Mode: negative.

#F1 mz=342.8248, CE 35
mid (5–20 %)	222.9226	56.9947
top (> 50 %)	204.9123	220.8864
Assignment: Reads as inorganic or metal-containing ion. Estimated probability 0.80. Elutes at 17.9 min.

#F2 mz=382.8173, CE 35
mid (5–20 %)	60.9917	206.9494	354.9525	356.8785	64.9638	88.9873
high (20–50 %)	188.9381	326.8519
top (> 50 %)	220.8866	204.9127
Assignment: Reads as inorganic or metal-containing ion. Estimated probability 0.80. Elutes at 18.0 min.

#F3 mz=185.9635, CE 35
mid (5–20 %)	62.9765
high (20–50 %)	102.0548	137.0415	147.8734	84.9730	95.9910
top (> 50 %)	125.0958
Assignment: Reads as inorganic or metal-containing ion. This scan alone may not settle the call. Estimated probability 0.78. Elutes at 18.1 min.

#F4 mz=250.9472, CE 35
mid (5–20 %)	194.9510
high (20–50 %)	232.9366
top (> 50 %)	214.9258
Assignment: Reads as inorganic or metal-containing ion. Estimated probability 0.80. Elutes at 18.1 min.

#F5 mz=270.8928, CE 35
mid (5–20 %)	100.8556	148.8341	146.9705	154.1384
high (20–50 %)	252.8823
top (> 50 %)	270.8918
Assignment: Reads as inorganic or metal-containing ion. Estimated probability 0.65. Elutes at 18.1 min.

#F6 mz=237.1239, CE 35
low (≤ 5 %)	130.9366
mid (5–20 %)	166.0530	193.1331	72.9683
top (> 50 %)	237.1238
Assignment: Tentative composition C12H17N2O3-. This scan alone may not settle the call. Elutes at 18.2 min.

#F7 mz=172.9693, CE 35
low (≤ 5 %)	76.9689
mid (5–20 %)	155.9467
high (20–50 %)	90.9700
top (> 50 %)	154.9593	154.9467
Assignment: Reads as inorganic or metal-containing ion. Estimated probability 0.80. The spectrum may be mixed. Elutes at 18.2 min.

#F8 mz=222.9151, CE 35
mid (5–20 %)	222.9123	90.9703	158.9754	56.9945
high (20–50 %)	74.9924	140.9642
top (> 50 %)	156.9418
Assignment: Reads as inorganic or metal-containing ion. Estimated probability 0.80. Elutes at 18.2 min.

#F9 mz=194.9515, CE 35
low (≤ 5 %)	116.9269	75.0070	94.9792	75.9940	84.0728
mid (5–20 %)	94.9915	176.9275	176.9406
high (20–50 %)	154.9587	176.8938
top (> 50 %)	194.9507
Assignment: Reads as inorganic or metal-containing ion. Estimated probability 0.80. Elutes at 18.3 min.

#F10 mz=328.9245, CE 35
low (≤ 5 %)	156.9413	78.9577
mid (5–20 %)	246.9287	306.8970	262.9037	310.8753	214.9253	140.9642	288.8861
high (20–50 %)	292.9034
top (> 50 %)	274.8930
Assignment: Reads as inorganic or metal-containing ion. Estimated probability 0.80. Elutes at 18.3 min.

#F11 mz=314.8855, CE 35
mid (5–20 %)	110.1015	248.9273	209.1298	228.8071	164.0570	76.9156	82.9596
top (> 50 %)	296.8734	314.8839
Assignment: Reads as inorganic or metal-containing ion. Estimated probability 0.65. Elutes at 18.4 min.

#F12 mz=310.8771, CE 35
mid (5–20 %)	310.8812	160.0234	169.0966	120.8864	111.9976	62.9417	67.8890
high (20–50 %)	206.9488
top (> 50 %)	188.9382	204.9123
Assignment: Reads as inorganic or metal-containing ion. Estimated probability 0.80. Elutes at 18.4 min.

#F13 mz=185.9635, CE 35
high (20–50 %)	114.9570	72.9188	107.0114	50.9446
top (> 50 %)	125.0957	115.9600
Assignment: Reads as inorganic or metal-containing ion. This scan alone may not settle the call. Estimated probability 0.78. Elutes at 18.5 min.

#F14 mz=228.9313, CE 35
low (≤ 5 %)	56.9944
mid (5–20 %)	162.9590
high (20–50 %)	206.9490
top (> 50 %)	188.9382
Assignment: Reads as inorganic or metal-containing ion. Estimated probability 0.80. Elutes at 18.5 min.

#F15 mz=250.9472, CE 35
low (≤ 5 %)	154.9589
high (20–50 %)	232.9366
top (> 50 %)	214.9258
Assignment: Reads as inorganic or metal-containing ion. Estimated probability 0.80. Elutes at 18.5 min.

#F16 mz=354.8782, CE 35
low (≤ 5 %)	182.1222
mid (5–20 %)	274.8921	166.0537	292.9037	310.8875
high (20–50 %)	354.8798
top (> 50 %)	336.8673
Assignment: Reads as inorganic or metal-containing ion. Estimated probability 0.80. Elutes at 18.5 min.

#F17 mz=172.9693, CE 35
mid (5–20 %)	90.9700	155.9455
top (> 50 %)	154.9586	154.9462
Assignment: Reads as inorganic or metal-containing ion. Estimated probability 0.80. Elutes at 18.6 min.

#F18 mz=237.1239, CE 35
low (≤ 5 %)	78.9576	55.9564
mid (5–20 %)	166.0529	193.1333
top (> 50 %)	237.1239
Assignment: Tentative composition C12H17N2O3-. This scan alone may not settle the call. Elutes at 18.6 min.

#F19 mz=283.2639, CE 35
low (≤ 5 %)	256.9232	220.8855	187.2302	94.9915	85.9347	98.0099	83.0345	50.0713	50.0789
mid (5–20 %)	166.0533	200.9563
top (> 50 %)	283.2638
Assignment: Tentative composition C18H35O2-. Elutes at 18.7 min.

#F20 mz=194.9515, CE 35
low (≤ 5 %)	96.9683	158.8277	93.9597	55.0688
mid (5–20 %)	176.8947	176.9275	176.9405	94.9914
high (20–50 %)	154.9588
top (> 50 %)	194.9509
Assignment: Reads as inorganic or metal-containing ion. Estimated probability 0.80. Elutes at 18.7 min.

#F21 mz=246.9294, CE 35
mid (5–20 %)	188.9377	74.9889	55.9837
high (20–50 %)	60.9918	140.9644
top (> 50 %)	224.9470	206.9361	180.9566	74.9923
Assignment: Reads as inorganic or metal-containing ion. Estimated probability 0.80. Elutes at 18.7 min.

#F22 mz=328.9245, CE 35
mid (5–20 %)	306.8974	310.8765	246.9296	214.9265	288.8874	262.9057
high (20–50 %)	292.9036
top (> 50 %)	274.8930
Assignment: Reads as inorganic or metal-containing ion. Estimated probability 0.80. Elutes at 18.8 min.

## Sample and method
Organism: Mus musculus
MS platform: Thermo Q Exactive Orbitrap
Preparation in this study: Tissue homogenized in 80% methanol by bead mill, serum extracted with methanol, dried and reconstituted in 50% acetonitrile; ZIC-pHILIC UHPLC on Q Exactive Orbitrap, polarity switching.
Genotype: wild type dam
Treatment: 13C-glucose infusion of dam for 3 hours
Material: fetal brain
Time: embryonic day 10
Health: normal pregnancy (euglycemic)
Title: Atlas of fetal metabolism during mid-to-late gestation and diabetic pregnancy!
